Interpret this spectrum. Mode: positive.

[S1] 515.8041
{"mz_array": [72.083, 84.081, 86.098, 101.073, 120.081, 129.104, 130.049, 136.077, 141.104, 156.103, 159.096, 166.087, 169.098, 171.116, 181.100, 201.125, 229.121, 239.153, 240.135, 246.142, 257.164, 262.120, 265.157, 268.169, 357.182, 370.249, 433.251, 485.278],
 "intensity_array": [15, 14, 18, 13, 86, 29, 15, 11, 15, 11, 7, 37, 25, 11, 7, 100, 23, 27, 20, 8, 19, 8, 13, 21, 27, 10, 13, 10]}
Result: Small ions: 156.103 C8H14NO2+, 136.077 C8H10NO+, 130.049 C5H8NO3+, 120.081 C8H10N+, 84.081 C5H10N+. Often a marker: 120.081 (phenylalanine immonium); isomers are possible. Eluted at 3.7 min.

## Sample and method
Organism or sample type: Homo sapiens
Acquired on: maXis
Preparation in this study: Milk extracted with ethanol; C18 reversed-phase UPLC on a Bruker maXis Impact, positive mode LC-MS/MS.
Study design: Human breast milk from mothers of late preterm infants was profiled by untargeted metabolomics.
Clinical group: healthy
Extract: ethanol
Material: breast milk
Method: C18 RP-UPLC, positive mode, Bruker maXis Impact
MassIVE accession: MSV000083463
